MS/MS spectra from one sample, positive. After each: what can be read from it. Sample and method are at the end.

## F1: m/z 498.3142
409.230: 73 "C21H33N2O6+ (C4H11NO lost)" / 337.174: 437 "C17H25N2O5+" / 265.117: 999 "C13H17N2O4+" / 247.106: 43 "C13H15N2O3+" / 205.060: 26 / 193.060: 492 "C9H9N2O3+" / 175.049: 113 "C9H7N2O2+" / 127.111: 27
Interpretation: Best ion formula, uncertain: C25H44N3O7+. Retention time: 9.2 min.

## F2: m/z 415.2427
315.154: 136 "C12H28O7P+" / 299.160: 327 "C12H28O6P+" / 289.067: 58 / 243.097: 185 "C8H20O6P+" / 225.087: 202 "C8H18O5P+" / 215.067: 75 "C6H16O6P+" / 199.072: 999 "C6H16O5P+" / 159.116: 47 "C12H15+" / 145.100: 53 "C11H13+" / 143.010: 340 "C2H8O5P+" / 124.999: 538 "C2H6O4P+" / 121.100: 56 "C9H13+" / 119.085: 188 "C9H11+" / 109.101: 98 "C8H13+" / 107.085: 59 "C8H11+" / 105.069: 46 "C8H9+" / 101.095: 486 "C6H13O+" / 98.984: 323 "H4O4P+" / 95.085: 75 "C7H11+" / 93.069: 43 "C7H9+" / 83.085: 345 "C6H11+" / 81.070: 69 "C6H9+"
Interpretation: [M+H]+ of C18H39O8P; probably bis(2-butoxyethyl) 2-(3-hydroxybutoxy)ethyl phosphate, CCCCOCCOP(=O)(OCCOCCCC)OCCOCCC(C)O or a near isomer. Likely class: Organic phosphoric acids and derivatives. Retention time: 9.2 min.

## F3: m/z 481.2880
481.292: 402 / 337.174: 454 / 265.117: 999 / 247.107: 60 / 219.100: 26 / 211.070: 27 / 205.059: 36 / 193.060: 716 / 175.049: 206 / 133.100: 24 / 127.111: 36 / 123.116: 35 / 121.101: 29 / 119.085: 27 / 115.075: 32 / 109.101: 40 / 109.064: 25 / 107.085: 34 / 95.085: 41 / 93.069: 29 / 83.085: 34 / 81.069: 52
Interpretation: Best ion formula, uncertain: C28H42NaO5+. This ion alone may not settle the call. Much of the strong signal is not assigned to this ion. Retention time: 9.2 min.

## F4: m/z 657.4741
447.343: 30 / 233.173: 81 "C12H25O4+" / 175.132: 315 "C9H19O3+" / 157.121: 23 / 117.090: 999 "C6H13O2+" / 115.075: 223 "C6H11O2+" / 101.096: 45 "C6H13O+" / 99.080: 68 "C6H11O+" / 97.064: 44 "C6H9O+" / 81.070: 20
Interpretation: [M+H]+ of C33H68O12, probably PPG (11), CC(O)COC(C)COC(C)COC(C)COC(C)COC(C)COC(C)COC(C)COC(C)COC(C)COC(C)CO. Likely class: Organooxygen compounds. Retention time: 9.2 min.
Chance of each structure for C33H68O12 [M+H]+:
PPG (11), CC(O)COC(C)COC(C)COC(C)COC(C)COC(C)COC(C)COC(C)COC(C)COC(C)COC(C)CO (0.89)
not listed (0.11)

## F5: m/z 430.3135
395.278: 338 "C23H39O5+ (H2O + NH3 lost)" / 289.215: 172 / 271.152: 644 "C14H23O5+" / 177.111: 161 / 175.110: 180 "C12H15O+" / 165.090: 155 "C10H13O2+" / 161.095: 255 "C11H13O+" / 149.095: 187 "C10H13O+" / 147.079: 307 "C10H11O+" / 135.080: 206 "C9H11O+" / 133.085: 354 / 133.064: 313 "C9H9O+" / 125.132: 559 "C9H17+" / 121.064: 327 "C8H9O+" / 119.085: 154 "C9H11+" / 109.100: 206 "C8H13+" / 107.085: 170 "C8H11+" / 95.085: 177 "C7H11+" / 89.059: 999 / 87.044: 290 "C4H7O2+" / 83.085: 357 "C6H11+" / 81.070: 155 "C6H9+"
Interpretation: Likely formula C23H40O6 ([M+NH4]+, ion C23H44NO6+). This scan alone may not settle the call. Retention time: 9.3 min.

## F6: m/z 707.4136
707.414: 999 "C33H64NaO14+ (precursor)" / 635.394: 439 "C30H60NaO12+ (C3H4O2 lost)" / 563.373: 523 "C27H56NaO10+" / 505.333: 13 / 389.250: 15 / 149.095: 16 / 145.101: 11 / 109.101: 12 / 95.049: 12
Interpretation: Likely formula C33H64O14 ([M+Na]+, ion C33H64NaO14+). Likely class: Carboxylic acids and derivatives. This ion alone may not settle the call. Retention time: 9.3 min.

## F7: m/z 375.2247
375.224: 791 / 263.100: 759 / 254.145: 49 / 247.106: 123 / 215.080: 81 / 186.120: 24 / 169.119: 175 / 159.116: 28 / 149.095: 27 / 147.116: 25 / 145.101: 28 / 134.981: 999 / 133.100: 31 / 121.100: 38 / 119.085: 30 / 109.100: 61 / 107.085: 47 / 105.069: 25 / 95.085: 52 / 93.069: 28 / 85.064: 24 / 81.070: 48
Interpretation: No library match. No formula scored well. Fragments with one fitting formula: 109.100 C8H13+, 95.085 C7H11+. Retention time: 9.3 min.

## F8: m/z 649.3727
649.373: 999 "C30H58NaO13+ (precursor)" / 577.352: 450 "C27H54NaO11+ (C3H4O2 lost)" / 505.332: 513 "C24H50NaO9+" / 221.152: 29 "C14H21O2+" / 207.136: 34 "C13H19O2+" / 189.126: 25 "C13H17O+" / 167.106: 31 "C10H15O2+" / 163.111: 30 "C11H15O+" / 151.075: 30 "C9H11O2+" / 149.095: 33 "C10H13O+" / 145.100: 24 "C11H13+" / 135.080: 24 "C9H11O+" / 133.100: 30 "C10H13+" / 123.080: 23 "C8H11O+" / 121.100: 44 "C9H13+" / 119.085: 31 "C9H11+" / 109.101: 54 "C8H13+" / 109.064: 26 "C7H9O+" / 107.085: 33 "C8H11+" / 95.085: 26 "C7H11+" / 95.049: 40 "C6H7O+" / 93.069: 24 "C7H9+"
Interpretation: Best ion formula, uncertain: C30H58NaO13+. Retention time: 9.3 min.

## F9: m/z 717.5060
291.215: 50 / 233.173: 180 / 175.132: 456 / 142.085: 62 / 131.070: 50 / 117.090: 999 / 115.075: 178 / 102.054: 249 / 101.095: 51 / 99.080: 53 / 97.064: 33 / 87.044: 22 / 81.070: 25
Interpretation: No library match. No formula scored well. Fragments with one fitting formula: 142.085 C7H12NO2+, 131.070 C6H11O3+, 117.090 C6H13O2+, 115.075 C6H11O2+, 102.054 C4H8NO2+, 101.095 C6H13O+, 99.080 C6H11O+. Retention time: 9.3 min.

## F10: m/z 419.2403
419.239: 42 "C24H35O6+ (precursor)" / 213.090: 39 / 167.033: 35 / 149.022: 229 "C8H5O3+" / 145.121: 65 "C8H17O2+" / 129.127: 82 "C8H17O+" / 127.111: 282 "C8H15O+" / 125.095: 999 "C8H13O+" / 121.101: 34 / 119.085: 33 / 111.116: 98 "C8H15+" / 109.101: 151 "C8H13+" / 109.064: 33 / 107.085: 260 "C8H11+" / 105.069: 33 / 97.101: 48 "C7H13+" / 95.085: 50 "C7H11+" / 85.064: 35 / 83.085: 35 / 83.049: 34 / 81.070: 146 "C6H9+" / 79.054: 38
Interpretation: Best ion formula, uncertain: C24H35O6+. Retention time: 9.3 min.

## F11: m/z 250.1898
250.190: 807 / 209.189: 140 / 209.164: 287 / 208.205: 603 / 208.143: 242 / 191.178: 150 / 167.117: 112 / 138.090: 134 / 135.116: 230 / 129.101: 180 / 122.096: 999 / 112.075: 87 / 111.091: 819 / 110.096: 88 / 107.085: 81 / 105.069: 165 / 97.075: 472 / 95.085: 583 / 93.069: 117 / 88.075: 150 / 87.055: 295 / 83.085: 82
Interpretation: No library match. No formula scored well. Precursor loses C3H6 to 208.143. Fragments with one fitting formula: 167.117 C9H15N2O+, 138.090 C8H12NO+, 135.116 C10H15+, 129.101 C6H13N2O+, 122.096 C8H12N+, 112.075 C6H10NO+, 111.091 C6H11N2+, 110.096 C7H12N+, 107.085 C8H11+, 105.069 C8H9+, 97.075 C5H9N2+, 95.085 C7H11+, 93.069 C7H9+, 88.075 C4H10NO+, 87.055 C3H7N2O+, 83.085 C6H11+. Retention time: 9.3 min.

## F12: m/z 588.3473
588.348: 999 "C31H51NNaO8+ (precursor)" / 530.306: 299 "C28H45NNaO7+ (C3H6O lost)" / 528.330: 35 "C31H46NO6+ (H5NaO2 lost)" / 472.262: 10 / 446.251: 12 "C25H36NO6+" / 333.202: 42 "C18H30NaO4+" / 278.135: 191 "C13H21NNaO4+" / 275.160: 56 "C15H24NaO3+" / 250.140: 19 "C12H21NNaO3+" / 232.129: 57 "C12H19NNaO2+" / 191.103: 21 "C10H16NaO2+" / 176.103: 32 "C9H15NNaO+" / 154.085: 12 "C8H12NO2+" / 141.090: 11 / 136.075: 97 "C8H10NO+" / 121.100: 10 / 113.095: 25 "C7H13O+" / 108.080: 14 "C7H10N+" / 107.085: 11 / 95.085: 12 "C7H11+" / 93.069: 11 / 81.070: 9
Interpretation: Likely formula C31H51NO8 ([M+Na]+, ion C31H51NNaO8+). Likely class: Prenol lipids. Retention time: 9.3 min.
Chance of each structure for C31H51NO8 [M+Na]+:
CCNC(=O)OC1C=CC(C)C(C(C)=CC=CC(C)CC2OC2C(C)C(O)CC)OC(=O)CC(O)CCC1(C)O (0.07)
CCC(O)C(C)C1OC1CC(C)C=CC=C(C)C1OC(=O)CC(O)CCC(C)(O)C(OC(=O)N(C)C)C=CC1C (0.06)
CCC(O)C(C)C1OC1CC(C)(O)C=CC=C(C)C1C(C)C=CC(OC(C)=O)C(C)(O)CCC(O)CC(=O)N1C (0.04)
not listed (0.83)

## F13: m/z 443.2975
425.303: 93 / 407.285: 79 / 193.157: 108 "C13H21O+" / 177.126: 76 "C12H17O+" / 159.116: 128 "C12H15+" / 155.069: 378 "C8H11O3+" / 151.111: 99 "C10H15O+" / 145.100: 92 "C11H13+" / 135.116: 112 "C10H15+" / 133.100: 86 "C10H13+" / 123.116: 153 "C9H15+" / 121.100: 135 "C9H13+" / 119.085: 81 "C9H11+" / 109.100: 999 "C8H13+" / 109.064: 104 "C7H9O+" / 107.085: 133 "C8H11+" / 105.069: 71 "C8H9+" / 95.085: 154 "C7H11+" / 95.049: 266 "C6H7O+" / 93.069: 125 "C7H9+" / 83.085: 71 "C6H11+" / 81.069: 188 "C6H9+"
Interpretation: Best ion formula, uncertain: C24H43O7+. Retention time: 9.4 min.

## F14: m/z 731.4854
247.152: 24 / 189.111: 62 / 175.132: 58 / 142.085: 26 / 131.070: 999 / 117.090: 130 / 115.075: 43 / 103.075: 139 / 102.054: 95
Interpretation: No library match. Formula candidates: C34H71N2O14+ (97% of fragment height). Fragments with one fitting formula: 131.070 C6H11O3+, 117.090 C6H13O2+, 103.075 C5H11O2+, 102.054 C4H8NO2+. Retention time: 9.4 min.

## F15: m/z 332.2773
209.189: 79 / 191.178: 420 / 153.126: 252 "C10H17O+" / 151.147: 30 / 149.132: 118 "C11H17+" / 135.116: 999 "C10H15+" / 125.095: 56 "C8H13O+" / 123.116: 32 / 121.100: 239 "C9H13+" / 119.085: 54 "C9H11+" / 111.080: 34 / 109.101: 273 "C8H13+" / 107.085: 266 "C8H11+" / 107.070: 41 "C4H11O3+" / 97.101: 30 / 97.064: 101 "C6H9O+" / 95.085: 394 "C7H11+" / 93.069: 120 "C7H9+" / 91.054: 23 / 83.085: 154 "C6H11+" / 81.070: 33 / 79.054: 21
Interpretation: Likely formula C18H34O4 ([M+NH4]+, ion C18H38NO4+). Retention time: 9.4 min.
Chance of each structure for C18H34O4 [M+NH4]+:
CC(C)CC(C)(C#CC(C)(CC(C)C)OCCO)OCCO (0.29)
not listed (0.71)

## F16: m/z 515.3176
303.194: 106 / 285.183: 93 / 229.121: 81 "C15H17O2+" / 205.121: 64 "C13H17O2+" / 193.157: 132 "C13H21O+" / 177.162: 64 "C13H21+" / 159.116: 82 "C12H15+" / 155.069: 167 "C8H11O3+" / 151.111: 108 "C10H15O+" / 145.100: 69 "C11H13+" / 135.080: 84 "C9H11O+" / 127.074: 84 "C7H11O2+" / 123.116: 93 "C9H15+" / 121.100: 81 "C9H13+" / 109.100: 999 "C8H13+" / 109.064: 96 "C7H9O+" / 107.085: 124 "C8H11+" / 95.085: 64 "C7H11+" / 95.049: 152 "C6H7O+" / 93.069: 106 "C7H9+" / 83.049: 95 "C5H7O+" / 81.069: 113 "C6H9+"
Interpretation: Best ion formula, uncertain: C27H47O9+. This ion alone may not settle the call. Retention time: 9.4 min.

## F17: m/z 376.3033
209.189: 67 / 191.178: 362 "C14H23+" / 153.126: 187 "C10H17O+" / 151.096: 495 "C6H15O4+" / 149.132: 108 "C11H17+" / 135.116: 999 "C10H15+" / 133.085: 139 / 125.095: 53 "C8H13O+" / 123.116: 29 / 121.100: 240 "C9H13+" / 119.085: 49 "C9H11+" / 111.080: 29 / 109.100: 205 "C8H13+" / 107.085: 271 "C8H11+" / 97.101: 28 / 97.064: 76 "C6H9O+" / 95.085: 299 "C7H11+" / 93.069: 120 "C7H9+" / 91.053: 21 / 89.059: 260 / 83.085: 140 "C6H11+" / 81.069: 30
Interpretation: Likely formula C20H38O5 ([M+NH4]+, ion C20H42NO5+). Retention time: 9.4 min.

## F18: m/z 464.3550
239.147: 133 "C10H23O6+" / 209.189: 37 / 191.178: 412 "C14H23+" / 153.126: 42 "C10H17O+" / 151.096: 353 "C6H15O4+" / 149.132: 122 "C11H17+" / 135.116: 999 "C10H15+" / 133.085: 168 / 123.116: 28 / 121.100: 255 "C9H13+" / 119.085: 58 "C9H11+" / 109.100: 92 "C8H13+" / 107.085: 277 "C8H11+" / 105.069: 22 / 97.101: 24 / 95.085: 99 "C7H11+" / 93.069: 141 "C7H9+" / 91.054: 33 / 89.059: 270 / 83.085: 132 "C6H11+" / 81.070: 22 / 79.054: 27
Interpretation: Likely formula C24H46O7 ([M+NH4]+, ion C24H50NO7+). Retention time: 9.5 min.

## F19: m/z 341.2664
209.189: 107 "C14H25O+" / 191.178: 61 "C14H23+" / 153.127: 32 / 149.132: 27 / 135.116: 195 "C10H15+" / 133.085: 575 / 130.085: 25 / 125.095: 24 / 121.100: 63 "C9H13+" / 119.085: 28 / 111.080: 24 / 109.100: 46 "C8H13+" / 107.085: 113 "C8H11+" / 107.070: 24 / 95.085: 53 "C7H11+" / 93.069: 58 "C7H9+" / 89.059: 999 / 83.085: 41 "C6H11+" / 81.070: 23
Interpretation: Tentatively 3-[(Z)-tetradec-9-enoyl]oxyhexanoic acid, CCCCC=CCCCCCCCC(=O)OC(CCC)CC(=O)O or a related isomer (C20H36O4, [M+H]+). Retention time: 9.5 min.
Chance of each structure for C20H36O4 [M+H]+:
3-[(Z)-tetradec-9-enoyl]oxyhexanoic acid, CCCCC=CCCCCCCCC(=O)OC(CCC)CC(=O)O (0.20)
not listed (0.80)

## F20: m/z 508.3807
283.173: 247 "C12H27O7+" / 209.189: 42 "C14H25O+" / 195.121: 479 "C8H19O5+" / 191.178: 355 "C14H23+" / 177.111: 87 "C8H17O4+" / 153.126: 60 "C10H17O+" / 151.096: 175 "C6H15O4+" / 149.132: 119 "C11H17+" / 135.116: 999 "C10H15+" / 133.085: 313 "C6H13O3+" / 123.116: 31 / 121.100: 255 "C9H13+" / 119.085: 57 "C9H11+" / 109.100: 114 "C8H13+" / 107.085: 293 "C8H11+" / 97.064: 29 / 95.085: 141 "C7H11+" / 93.069: 141 "C7H9+" / 91.054: 32 / 89.059: 478 "C4H9O2+" / 83.085: 134 "C6H11+" / 79.054: 26
Interpretation: Likely formula C26H50O8 ([M+NH4]+, ion C26H54NO8+). Retention time: 9.5 min.

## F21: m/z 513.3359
513.337: 999 "C26H50NaO8+ (precursor)" / 409.290: 12 "C22H42NaO5+" / 365.264: 16 "C20H38NaO4+" / 321.238: 7 / 305.155: 18 "C12H26NaO7+" / 303.140: 278 "C12H24NaO7+" / 217.103: 56 "C8H18NaO5+" / 215.088: 240 "C8H16NaO5+" / 173.077: 28 "C6H14NaO4+" / 171.062: 62 "C6H12NaO4+" / 129.051: 9 / 127.036: 8
Interpretation: Likely formula C26H50O8 ([M+Na]+, ion C26H50NaO8+). Retention time: 9.5 min.

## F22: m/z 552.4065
327.199: 82 "C14H31O8+" / 239.147: 349 "C10H23O6+" / 195.121: 394 "C8H19O5+" / 191.178: 344 "C14H23+" / 177.111: 82 "C8H17O4+" / 153.126: 30 / 151.096: 121 "C6H15O4+" / 149.132: 116 "C11H17+" / 135.116: 999 "C10H15+" / 133.085: 377 "C6H13O3+" / 128.025: 39 / 123.116: 26 / 121.100: 254 "C9H13+" / 119.085: 62 "C9H11+" / 109.100: 82 "C8H13+" / 107.085: 303 "C8H11+" / 105.069: 29 / 95.085: 82 "C7H11+" / 93.069: 162 "C7H9+" / 91.054: 36 / 89.059: 501 "C4H9O2+" / 83.085: 135 "C6H11+"
Interpretation: Best ion formula, uncertain: C28H58NO9+. Retention time: 9.5 min.

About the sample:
Source given for the study: environmental samples
Acquired on: Q Exactive
Preparation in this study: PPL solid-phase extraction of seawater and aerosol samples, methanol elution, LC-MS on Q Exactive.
Sample: extract: PPL solid-phase extraction, methanol elution; time: bloom 2B
Title: IIN - MART2018 Sea Spray Aerosol
Accession: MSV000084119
